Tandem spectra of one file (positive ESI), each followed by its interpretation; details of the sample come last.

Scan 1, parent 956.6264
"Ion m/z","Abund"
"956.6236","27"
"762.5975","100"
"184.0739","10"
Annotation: Tentative composition C53H92NNaO10P+. This ion alone may not settle the call. Confidence 0.50. RT = 443 s

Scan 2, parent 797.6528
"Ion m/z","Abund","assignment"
"738.5075","11",""
"656.5627","100",""
"655.5553","12",""
"654.5503","9",""
"641.5554","2",""
"614.5214","6",""
"184.0731","37","C5H15NO4P+"
Annotation: Likely the lipid SM 41:3;O2 (C46H89N2O6P, [M+H]+). Confidence 0.90. RT = 435 s

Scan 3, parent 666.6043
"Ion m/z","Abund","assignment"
"666.6003","100","C41H80NO5+ (precursor)"
"648.6335","11",""
"631.5853","2",""
"631.5274","4",""
"606.4542","8",""
"593.5055","2",""
"575.5052","3",""
"567.5611","2",""
"551.5085","6","C38H65NO+•"
"551.4836","3",""
"369.3604","3",""
"361.2733","1",""
"349.2076","2",""
"339.2894","6","C21H39O3+"
"322.2110","1",""
"311.2842","3",""
"311.2523","2",""
"293.1749","4","C17H25O4+"
"264.2678","2",""
"100.1131","56","C6H14N+"
"83.0861","2","C6H11+"
"74.0612","1",""
Annotation: Tentative composition C41H80NO5+. Confidence 0.65. RT = 455 s.
Ranked candidates for C41H79NO5 [M+H]+: CCCCCCCCC=CCCCCCCCC(=O)OC(COCCN(CC)CC)COC(=O)CCCCCCCCCCCCC (0.38); CCCCCCC=CCCCCCCCC(=O)OCC(COCCN(CC)CC)OC(=O)CCCCCCCCCCCCCCC (in silico) (0.03); other (0.59)

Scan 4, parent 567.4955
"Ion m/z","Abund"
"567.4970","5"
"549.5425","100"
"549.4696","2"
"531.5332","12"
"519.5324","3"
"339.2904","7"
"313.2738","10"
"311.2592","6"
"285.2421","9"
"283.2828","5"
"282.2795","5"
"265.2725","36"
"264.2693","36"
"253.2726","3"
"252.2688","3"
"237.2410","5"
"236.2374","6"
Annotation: The ion is C35H67O5+. Some main peaks are unassigned, so the spectrum may be mixed. RT = 449 s

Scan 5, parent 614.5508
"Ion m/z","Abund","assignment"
"614.5498","63","C38H73NNaO3+ (precursor)"
"597.5230","9","C38H70NaO3+ (NH3 lost)"
"579.5135","100",""
"578.5215","5",""
"577.5090","9",""
"357.0711","2",""
"343.3013","13",""
"342.2957","30",""
"341.2953","28",""
"340.2918","17",""
"339.2867","5","C19H40NaO3+"
"316.2842","2",""
"315.2696","10","C22H35O+"
"314.2690","20","C18H36NO3+"
"313.2642","22",""
"312.2624","15",""
"311.2596","5","C19H35O3+"
Annotation: Tentatively the lipid Cer 38:2;O2 (C38H73NO3, [M+Na]+). This ion alone may not settle the call. Confidence 0.50. RT = 457 s

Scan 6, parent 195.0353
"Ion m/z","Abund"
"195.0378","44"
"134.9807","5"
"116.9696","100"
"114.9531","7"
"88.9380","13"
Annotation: Reads as inorganic or metal-containing ion. Confidence 0.80. RT = 454 s

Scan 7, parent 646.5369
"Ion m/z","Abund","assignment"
"646.5416","100","C40H72NO5+ (precursor)"
"629.5110","34","C40H69O5+ (NH3 lost)"
"628.6006","2",""
"611.5049","34","C40H67O4+ (H2O + NH3 lost)"
"387.2940","2",""
"377.3042","4","C24H41O3+"
"375.2905","16","C24H39O3+"
"361.2723","11","C23H37O3+"
"359.2561","2",""
"349.2711","6",""
"339.2844","8",""
"337.2715","7",""
"327.2910","13","C20H39O3+"
"325.2756","17","C20H37O3+"
"313.2725","23","C19H37O3+"
"311.2583","56","C19H35O3+"
"301.2544","7","C21H33O+"
"299.2603","26","C18H35O3+"
"299.2367","2",""
"295.2420","2",""
"287.2349","3",""
"285.2191","4",""
"283.2436","2","C21H31+"
"271.2346","4",""
"269.2241","5",""
"264.2700","4","C18H34N+"
"237.2208","2","C16H29O+"
"205.2003","2",""
"201.1677","3",""
"175.1487","2",""
"171.1140","3",""
"145.1022","2","C11H13+"
"135.1148","3",""
"133.1009","3","C10H13+"
"121.1021","3","C9H13+"
"93.0709","2",""
Annotation: Ion C40H72NO5+, likely [M+NH4]+ of C40H68O5; structure open. Confidence 0.79. RT = 455 s

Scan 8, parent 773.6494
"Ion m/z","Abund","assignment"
"755.6415","2",""
"632.5679","100",""
"631.5654","12",""
"184.0742","31","C5H15NO4P+"
Annotation: Likely the lipid SM 39:1;O2 (C44H89N2O6P, [M+H]+). A better scan would help confirm this. Confidence 0.85. RT = 458 s

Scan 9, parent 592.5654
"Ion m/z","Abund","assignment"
"592.5659","22","C38H74NO3+ (precursor)"
"574.5546","100","C38H72NO2+ (H2O lost)"
"556.5457","12","C38H70NO+ (2 H2O lost)"
"544.5425","3",""
"280.2642","9","C18H34NO+"
"264.2686","3",""
"262.2531","57","C18H32N+"
"250.2528","5","C17H32N+"
Annotation: Tentatively the lipid Cer 38:2;O2 (C38H73NO3, [M+H]+). Confidence 0.59. RT = 459 s

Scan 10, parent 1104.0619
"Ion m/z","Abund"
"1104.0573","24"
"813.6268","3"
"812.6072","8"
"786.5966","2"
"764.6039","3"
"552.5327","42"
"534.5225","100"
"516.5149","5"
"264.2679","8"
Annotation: Tentative composition C70H139N2O6+. Some main peaks are unassigned, so the spectrum may be mixed. RT = 435 s

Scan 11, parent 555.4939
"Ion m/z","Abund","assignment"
"538.5404","5",""
"537.5552","5",""
"537.4899","100","C34H65O4+ (H2O lost)"
"371.1080","5",""
"327.2859","16",""
"313.2721","34",""
"299.2609","28",""
"285.2628","3",""
"285.2402","19",""
"207.0411","5",""
"95.0881","4",""
Annotation: Tentative composition C34H67O5+. RT = 456 s

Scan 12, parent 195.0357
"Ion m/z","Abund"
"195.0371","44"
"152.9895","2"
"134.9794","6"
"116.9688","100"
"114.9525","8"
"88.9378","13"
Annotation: Reads as inorganic or metal-containing ion. Confidence 0.80. RT = 433 s

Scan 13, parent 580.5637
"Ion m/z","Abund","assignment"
"580.5648","23","C37H74NO3+ (precursor)"
"562.5563","100","C37H72NO2+ (H2O lost)"
"544.5444","11","C37H70NO+ (2 H2O lost)"
"532.5450","3",""
"296.2949","9","C19H38NO+"
"278.2847","72","C19H36N+"
"266.2851","7","C18H36N+"
Annotation: Tentatively the lipid Cer 37:1;O2 (C37H73NO3, [M+H]+). Confidence 0.57. RT = 459 s

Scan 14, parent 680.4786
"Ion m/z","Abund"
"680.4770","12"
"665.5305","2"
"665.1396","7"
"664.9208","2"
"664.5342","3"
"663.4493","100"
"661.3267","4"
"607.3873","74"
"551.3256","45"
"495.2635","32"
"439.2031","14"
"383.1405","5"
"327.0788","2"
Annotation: The ion is C42H67NO4P+. This ion alone may not settle the call. RT = 460 s

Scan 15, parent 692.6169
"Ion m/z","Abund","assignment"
"692.6165","100","C43H82NO5+ (precursor)"
"674.6366","1",""
"632.4664","8",""
"577.5211","7","C37H69O4+ (C6H13NO lost)"
"322.2137","2",""
"321.2096","2",""
"100.1132","53","C6H14N+"
"83.0866","3","C6H11+"
Annotation: Ion C43H82NO5+, likely [M+H]+ of C43H81NO5; structure open. Confidence 0.82. RT = 458 s

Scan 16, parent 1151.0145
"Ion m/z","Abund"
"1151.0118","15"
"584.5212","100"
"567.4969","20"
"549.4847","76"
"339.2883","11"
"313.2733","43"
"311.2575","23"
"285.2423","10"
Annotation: The ion is C70H136NO10+. This ion alone may not settle the call. Some main peaks are unassigned, so the spectrum may be mixed. RT = 453 s

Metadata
Source: Homo sapiens
Sample: material: cultured liver cells; method: positive mode QTOF; strain: HepG2
Dataset: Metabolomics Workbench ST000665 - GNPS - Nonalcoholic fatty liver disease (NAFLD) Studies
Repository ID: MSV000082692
